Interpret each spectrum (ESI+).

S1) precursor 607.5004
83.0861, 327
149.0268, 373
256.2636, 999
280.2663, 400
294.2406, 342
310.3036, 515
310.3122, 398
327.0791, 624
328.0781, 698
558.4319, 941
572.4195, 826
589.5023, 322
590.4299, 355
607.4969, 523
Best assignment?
Fragments with one fitting formula: 83.0861 C6H11+. Retention time: 508 s.

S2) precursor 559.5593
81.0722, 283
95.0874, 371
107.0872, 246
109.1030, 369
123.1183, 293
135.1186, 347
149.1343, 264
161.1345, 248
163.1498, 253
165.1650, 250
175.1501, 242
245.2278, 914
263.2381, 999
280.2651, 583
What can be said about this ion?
Formula candidates: C37H71N2O+, score 0.18. Fragments with one fitting formula: 165.1650 C12H21+, 163.1498 C12H19+, 123.1183 C9H15+. Retention time: 505 s.

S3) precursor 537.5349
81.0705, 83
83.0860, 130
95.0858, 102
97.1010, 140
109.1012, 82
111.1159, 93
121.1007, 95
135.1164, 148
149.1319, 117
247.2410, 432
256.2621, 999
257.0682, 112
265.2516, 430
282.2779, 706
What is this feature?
The ion is C34H69N2O2+. Estimated probability 0.96. Retention time: 525 s.
Peaks: m/z 81.0705 C6H9+; m/z 83.0860 C6H11+; m/z 95.0858 C7H11+; m/z 97.1010 C7H13+; m/z 109.1012 C8H13+; m/z 111.1159 C8H15+; m/z 121.1007 C9H13+; m/z 135.1164 C10H15+; m/z 149.1319 C11H17+; m/z 247.2410 C18H31+; m/z 265.2516 C18H33O+; m/z 282.2779 C18H36NO+

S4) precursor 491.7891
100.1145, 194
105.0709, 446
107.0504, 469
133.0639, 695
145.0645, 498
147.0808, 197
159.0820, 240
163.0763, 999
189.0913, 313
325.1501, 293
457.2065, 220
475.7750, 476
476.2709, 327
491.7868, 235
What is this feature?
Fragments with one fitting formula: 107.0504 C7H7O+, 105.0709 C8H9+. Retention time: 513 s.

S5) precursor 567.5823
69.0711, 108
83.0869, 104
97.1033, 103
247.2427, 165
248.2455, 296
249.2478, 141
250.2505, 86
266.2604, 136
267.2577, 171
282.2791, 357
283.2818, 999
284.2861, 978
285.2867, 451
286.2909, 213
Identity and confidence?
Fragments with one fitting formula: 83.0869 C6H11+, 69.0711 C5H9+. Retention time: 531 s.

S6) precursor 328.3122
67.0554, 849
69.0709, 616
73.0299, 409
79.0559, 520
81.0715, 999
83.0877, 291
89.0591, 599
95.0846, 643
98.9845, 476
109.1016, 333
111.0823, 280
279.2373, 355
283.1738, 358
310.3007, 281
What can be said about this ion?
Tentative composition C20H40NO2+. The selected precursor is its M+2 isotope peak. Retention time: 486 s.

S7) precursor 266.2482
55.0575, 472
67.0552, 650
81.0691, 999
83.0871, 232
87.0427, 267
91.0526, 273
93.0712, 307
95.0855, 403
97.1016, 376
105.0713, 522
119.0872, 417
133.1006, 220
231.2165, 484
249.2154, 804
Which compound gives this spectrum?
Tentative composition C17H32NO+. A better scan would help confirm this. Estimated probability 0.83. Retention time: 485 s.
Peaks: m/z 67.0552 C5H7+ (loss of C12H25NO); m/z 81.0691 C6H9+ (loss of C11H23NO); m/z 93.0712 C7H9+ (loss of C10H23NO); m/z 95.0855 C7H11+ (loss of C10H21NO); m/z 97.1016 C7H13+ (loss of C10H19NO); m/z 105.0713 C8H9+ (loss of C9H23NO); m/z 133.1006 C10H13+ (loss of C7H19NO)

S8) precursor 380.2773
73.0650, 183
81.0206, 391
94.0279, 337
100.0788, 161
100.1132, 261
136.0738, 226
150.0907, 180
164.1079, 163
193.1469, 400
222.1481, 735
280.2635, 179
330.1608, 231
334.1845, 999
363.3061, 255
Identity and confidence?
Fragments with one fitting formula: 100.1132 C6H14N+. Retention time: 513 s.

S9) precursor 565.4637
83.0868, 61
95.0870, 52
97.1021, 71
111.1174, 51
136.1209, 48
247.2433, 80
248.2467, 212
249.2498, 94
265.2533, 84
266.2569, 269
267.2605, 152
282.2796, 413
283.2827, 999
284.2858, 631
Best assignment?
Fragments with one fitting formula: 111.1174 C8H15+, 97.1021 C7H13+, 95.0870 C7H11+, 83.0868 C6H11+. Retention time: 531 s.

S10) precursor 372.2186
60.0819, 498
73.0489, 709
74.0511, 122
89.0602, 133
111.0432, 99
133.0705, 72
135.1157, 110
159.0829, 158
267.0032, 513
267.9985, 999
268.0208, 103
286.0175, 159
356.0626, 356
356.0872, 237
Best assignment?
Tentative composition C22H30NO4+. Another ion of the same compound would help confirm this. Some main peaks are unassigned, so the spectrum may be mixed. Retention time: 518 s.

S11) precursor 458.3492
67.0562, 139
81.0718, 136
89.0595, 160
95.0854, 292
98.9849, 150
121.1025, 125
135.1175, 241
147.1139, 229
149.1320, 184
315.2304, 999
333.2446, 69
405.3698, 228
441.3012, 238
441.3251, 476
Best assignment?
Neutral losses: NH3 to 441.3251. Fragments with one fitting formula: 135.1175 C10H15+, 121.1025 C9H13+, 95.0854 C7H11+, 89.0595 C4H9O2+. Often a marker: 89.0595 (polyethylene glycol unit); isomers are possible. Retention time: 515 s.

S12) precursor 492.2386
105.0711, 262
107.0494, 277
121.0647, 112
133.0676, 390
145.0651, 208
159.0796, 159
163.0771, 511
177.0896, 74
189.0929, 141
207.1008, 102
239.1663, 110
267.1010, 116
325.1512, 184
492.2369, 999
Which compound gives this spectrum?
The ion is C29H34NO6+. Estimated probability 0.99. Retention time: 495 s.
Peaks: m/z 105.0711 C8H9+; m/z 107.0494 C7H7O+; m/z 121.0647 C8H9O+; m/z 145.0651 C10H9O+; m/z 159.0796 C11H11O+; m/z 189.0929 C12H13O2+; m/z 207.1008 C12H15O3+; m/z 239.1663 C14H23O3+; m/z 267.1010 C17H15O3+; m/z 325.1512 C16H23NO6+•; m/z 492.2369 C29H34NO6+ (precursor)

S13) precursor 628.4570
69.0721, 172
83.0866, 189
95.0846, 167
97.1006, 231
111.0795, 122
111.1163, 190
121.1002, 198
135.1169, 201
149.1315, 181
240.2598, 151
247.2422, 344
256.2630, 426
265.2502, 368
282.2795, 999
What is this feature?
Fragments with one fitting formula: 135.1169 C10H15+, 111.1163 C8H15+, 97.1006 C7H13+, 83.0866 C6H11+. Retention time: 525 s.

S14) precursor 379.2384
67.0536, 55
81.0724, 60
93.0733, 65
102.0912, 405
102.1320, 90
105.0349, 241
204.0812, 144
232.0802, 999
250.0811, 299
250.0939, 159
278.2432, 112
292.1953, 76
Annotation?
The ion is C24H31N2O2+. Some main peaks are unassigned, so the spectrum may be mixed. Retention time: 485 s.

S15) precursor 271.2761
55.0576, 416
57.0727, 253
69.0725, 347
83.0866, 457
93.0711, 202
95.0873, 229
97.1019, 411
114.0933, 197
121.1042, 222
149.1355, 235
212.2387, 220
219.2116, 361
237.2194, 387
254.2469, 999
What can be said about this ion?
Tentative composition C16H35N2O+. The call may need more than this one scan. Some main peaks are unassigned, so the spectrum may be mixed. Retention time: 495 s.

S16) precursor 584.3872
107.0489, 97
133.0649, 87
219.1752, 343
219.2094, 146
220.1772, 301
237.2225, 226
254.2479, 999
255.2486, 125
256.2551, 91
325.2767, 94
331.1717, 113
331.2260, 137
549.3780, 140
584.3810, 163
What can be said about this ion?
Not annotated. Retention time: 494 s.

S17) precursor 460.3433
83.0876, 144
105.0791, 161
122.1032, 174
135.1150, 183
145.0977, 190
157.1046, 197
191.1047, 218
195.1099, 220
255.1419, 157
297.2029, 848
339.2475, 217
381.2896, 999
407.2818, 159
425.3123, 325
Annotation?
Tentative composition C28H46NO4+. A better scan would help confirm this. Some main peaks are unassigned, so the spectrum may be mixed. Retention time: 493 s.

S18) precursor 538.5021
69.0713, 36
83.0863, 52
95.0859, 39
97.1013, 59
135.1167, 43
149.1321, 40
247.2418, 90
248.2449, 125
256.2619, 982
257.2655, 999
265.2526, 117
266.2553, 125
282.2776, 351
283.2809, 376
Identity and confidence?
Fragments with one fitting formula: 97.1013 C7H13+, 83.0863 C6H11+. Retention time: 524 s.

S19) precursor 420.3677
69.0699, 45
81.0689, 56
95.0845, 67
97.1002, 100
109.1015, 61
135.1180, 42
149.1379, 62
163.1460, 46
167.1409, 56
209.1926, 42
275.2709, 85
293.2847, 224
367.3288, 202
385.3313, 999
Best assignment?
Tentative composition C23H50NO5+. Another ion of the same compound would help confirm this. Estimated probability 0.79. Retention time: 484 s.
Peaks: m/z 69.0699 C5H9+; m/z 81.0689 C6H9+; m/z 95.0845 C7H11+; m/z 97.1002 C7H13+; m/z 109.1015 C8H13+; m/z 135.1180 C10H15+; m/z 293.2847 C20H37O+ (loss of C3H13NO4); m/z 385.3313 C23H45O4+ (loss of H2O + NH3)

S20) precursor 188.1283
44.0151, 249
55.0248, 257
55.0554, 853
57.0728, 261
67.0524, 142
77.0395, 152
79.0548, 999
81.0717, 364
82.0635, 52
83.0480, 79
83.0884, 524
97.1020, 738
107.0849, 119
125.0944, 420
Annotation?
The ion is C9H18NO3+. A better scan would help confirm this. Estimated probability 0.96. Retention time: 481 s.
Peaks: m/z 55.0554 C4H7+ (loss of C5H11NO3); m/z 77.0395 C6H5+ (loss of C3H13NO3); m/z 79.0548 C6H7+ (loss of C3H11NO3); m/z 97.1020 C7H13+ (loss of C2H5NO3); m/z 107.0849 C8H11+ (loss of CH7NO3)

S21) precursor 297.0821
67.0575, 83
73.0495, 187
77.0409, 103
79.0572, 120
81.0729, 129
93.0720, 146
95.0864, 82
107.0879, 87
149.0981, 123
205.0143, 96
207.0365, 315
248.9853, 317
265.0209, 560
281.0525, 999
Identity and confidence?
Likely siloxane background ion. Estimated probability 0.95. Retention time: 485 s.

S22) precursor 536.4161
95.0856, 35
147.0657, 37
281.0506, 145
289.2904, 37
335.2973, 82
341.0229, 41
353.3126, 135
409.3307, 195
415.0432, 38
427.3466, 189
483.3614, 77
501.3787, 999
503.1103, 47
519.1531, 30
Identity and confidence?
Tentative composition C28H58NO8+. Another ion of the same compound would help confirm this. Estimated probability 0.83. Retention time: 482 s.
Peaks: m/z 409.3307 C25H45O4+ (loss of C3H13NO4); m/z 501.3787 C28H53O7+ (loss of H2O + NH3)

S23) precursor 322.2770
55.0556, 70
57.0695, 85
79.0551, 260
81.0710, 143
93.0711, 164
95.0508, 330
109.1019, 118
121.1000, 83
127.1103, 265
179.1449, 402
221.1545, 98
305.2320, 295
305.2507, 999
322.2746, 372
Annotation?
The ion is C20H36NO2+. Retention time: 512 s.

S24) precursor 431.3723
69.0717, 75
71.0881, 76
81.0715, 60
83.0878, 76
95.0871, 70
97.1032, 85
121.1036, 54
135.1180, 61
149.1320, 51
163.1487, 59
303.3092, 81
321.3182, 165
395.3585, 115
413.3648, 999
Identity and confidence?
Tentative composition C25H51O5+. Another ion of the same compound would help confirm this. Estimated probability 0.75. Retention time: 519 s.
Peaks: m/z 135.1180 C10H15+; m/z 149.1320 C11H17+; m/z 163.1487 C12H19+; m/z 321.3182 C22H41O+ (loss of C3H10O4); m/z 413.3648 C25H49O4+ (loss of H2O)

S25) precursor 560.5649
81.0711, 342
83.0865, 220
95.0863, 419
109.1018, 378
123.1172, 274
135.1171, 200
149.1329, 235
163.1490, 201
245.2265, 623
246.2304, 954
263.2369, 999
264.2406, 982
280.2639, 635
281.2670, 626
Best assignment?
Fragments with one fitting formula: 163.1490 C12H19+, 149.1329 C11H17+, 135.1171 C10H15+, 123.1172 C9H15+, 109.1018 C8H13+, 95.0863 C7H11+, 83.0865 C6H11+, 81.0711 C6H9+. Retention time: 503 s.

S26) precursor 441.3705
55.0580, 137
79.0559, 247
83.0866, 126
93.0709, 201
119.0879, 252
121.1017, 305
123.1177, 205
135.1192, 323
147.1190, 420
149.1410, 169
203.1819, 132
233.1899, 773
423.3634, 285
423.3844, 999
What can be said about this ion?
The ion is C30H49O2+. A better scan would help confirm this. Retention time: 515 s.

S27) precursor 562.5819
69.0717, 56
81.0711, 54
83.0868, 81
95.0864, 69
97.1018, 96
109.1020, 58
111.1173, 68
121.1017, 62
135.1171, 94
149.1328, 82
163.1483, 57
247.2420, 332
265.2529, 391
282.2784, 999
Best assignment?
Fragments with one fitting formula: 163.1483 C12H19+, 149.1328 C11H17+, 135.1171 C10H15+, 121.1017 C9H13+, 111.1173 C8H15+, 109.1020 C8H13+, 97.1018 C7H13+, 95.0864 C7H11+, 83.0868 C6H11+, 81.0711 C6H9+. Retention time: 529 s.

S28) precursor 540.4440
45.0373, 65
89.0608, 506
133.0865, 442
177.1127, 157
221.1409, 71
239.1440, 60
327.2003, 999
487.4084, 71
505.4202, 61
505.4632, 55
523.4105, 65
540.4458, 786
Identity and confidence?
Tentatively CCCCCCCCCCCCCCOCCOCCOCCOCCOCCOCCOCCO or a related isomer (C28H58O8, [M+NH4]+). Class: Organooxygen compounds. Estimated probability 0.58. Retention time: 512 s.
Peaks: m/z 327.2003 C14H31O8+; m/z 540.4458 C28H62NO8+ (precursor)
Possible structures for C28H58O8 [M+NH4]+ (probability): CCCCCCCCCCCCCCOCCOCCOCCOCCOCCOCCOCCO: 58%; other: 42%

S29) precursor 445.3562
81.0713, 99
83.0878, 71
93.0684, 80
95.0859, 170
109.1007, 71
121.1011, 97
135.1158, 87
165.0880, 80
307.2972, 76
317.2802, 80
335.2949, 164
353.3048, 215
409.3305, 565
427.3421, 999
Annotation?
A weak lead: MG 22:1;O2, C25H48O6, [M+H]+. Estimated probability 0.58. Retention time: 511 s.
Peaks: m/z 81.0713 C6H9+; m/z 95.0859 C7H11+; m/z 109.1007 C8H13+; m/z 121.1011 C9H13+; m/z 335.2949 C22H39O2+ (loss of C3H10O4); m/z 353.3048 C22H41O3+ (loss of C3H8O3); m/z 409.3305 C25H45O4+ (loss of 2 H2O); m/z 427.3421 C25H47O5+ (loss of H2O)

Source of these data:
Source given for the study: unidentified soil organisms
Instrument: TripleTOF 5600
Sample metadata: method: positive mode, TripleTOF 5600; material: soil
Dataset: Nitrogen deposition soil samples
Keywords: untargeted soil metabolomics
Repository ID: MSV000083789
